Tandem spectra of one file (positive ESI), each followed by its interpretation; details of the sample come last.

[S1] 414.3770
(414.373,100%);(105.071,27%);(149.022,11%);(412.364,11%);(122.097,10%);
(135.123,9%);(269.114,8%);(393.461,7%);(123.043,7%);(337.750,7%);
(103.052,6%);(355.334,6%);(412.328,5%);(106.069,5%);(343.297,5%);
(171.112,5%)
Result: Ion C28H48NO+, likely [M+H]+ of C28H47NO; structure open. Elutes at 708 s.

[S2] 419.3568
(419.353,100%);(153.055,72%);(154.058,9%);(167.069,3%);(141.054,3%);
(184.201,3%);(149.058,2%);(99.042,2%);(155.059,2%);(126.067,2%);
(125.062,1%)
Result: Ion C27H47O3+, likely [M+H]+ of C27H46O3; structure open. Confidence 0.90. Elutes at 745 s.
Ranked candidates for C27H46O3 [M+H]+: CCCCCCCCCCCCCCCCCCCCC1=CC(=O)C=C(OC)C1=O (in silico) 0.08; COc1c(O)cc(O)cc1CCC(C)CCCC(C)CCCC(C)CCC=C(C)C 0.04; none of these 0.88
Peak assignments: 153.055: C8H9O3+; 167.069: C9H11O3+; 419.353: precursor

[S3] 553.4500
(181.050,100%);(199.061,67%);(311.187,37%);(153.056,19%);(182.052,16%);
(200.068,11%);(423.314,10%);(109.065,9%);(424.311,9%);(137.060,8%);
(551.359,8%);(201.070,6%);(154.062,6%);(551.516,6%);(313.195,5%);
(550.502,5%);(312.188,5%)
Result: Ion C33H61O6+, likely [M+H]+ of C33H60O6; structure open. This scan alone may not settle the call. Confidence 0.83. Elutes at 794 s.
Ranked candidates for C33H60O6 [M+H]+: tris(2-ethylhexyl) cyclohexane-1,2,4-tricarboxylate, CCCCC(CC)COC(=O)C1CCC(C(=O)OCC(CC)CCCC)C(C(=O)OCC(CC)CCCC)C1 0.15; tris(2-ethylhexyl) cyclohexane-1,2,3-tricarboxylate, CCCCC(CC)COC(=O)C1CCCC(C(=O)OCC(CC)CCCC)C1C(=O)OCC(CC)CCCC 0.11; trioctyl cyclohexane-1,3,5-tricarboxylate, CCCCCCCCOC(=O)C1CC(C(=O)OCCCCCCCC)CC(C(=O)OCCCCCCCC)C1 0.05; tris(2-ethylhexyl) cyclohexane-1,3,5-tricarboxylate, CCCCC(CC)COC(=O)C1CC(C(=O)OCC(CC)CCCC)CC(C(=O)OCC(CC)CCCC)C1 0.03; tris(6-methylheptyl) cyclohexane-1,3,5-tricarboxylate, CC(C)CCCCCOC(=O)C1CC(C(=O)OCCCCCC(C)C)CC(C(=O)OCCCCCC(C)C)C1 0.03; none of these 0.63
Peak assignments: 109.065: C7H9O+; 137.060: C8H9O2+; 153.056: C8H9O3+; 181.050: C9H9O4+; 199.061: C9H11O5+; 311.187: C17H27O5+; 423.314: C25H43O5+ loss of C8H18O

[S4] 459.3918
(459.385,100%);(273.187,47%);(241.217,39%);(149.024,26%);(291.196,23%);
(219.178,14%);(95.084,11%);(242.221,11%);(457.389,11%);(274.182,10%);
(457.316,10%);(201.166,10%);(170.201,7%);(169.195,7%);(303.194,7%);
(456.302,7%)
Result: Ion formula probably C27H55O3S+. This scan alone may not settle the call. Confidence 0.62. Elutes at 758 s.
Peak assignments: 95.084: C7H11+; 169.195: C12H25+; 219.178: C12H27OS+; 241.217: C15H29O2+; 273.187: C15H29O2S+ loss of C12H26O; 291.196: C15H31O3S+ loss of C12H24; 459.385: precursor

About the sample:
Organism or sample type: Cyanobacteria
MS platform: maXis
Preparation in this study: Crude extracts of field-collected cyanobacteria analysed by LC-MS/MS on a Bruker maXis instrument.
Method: maXis LC-MS/MS
Material: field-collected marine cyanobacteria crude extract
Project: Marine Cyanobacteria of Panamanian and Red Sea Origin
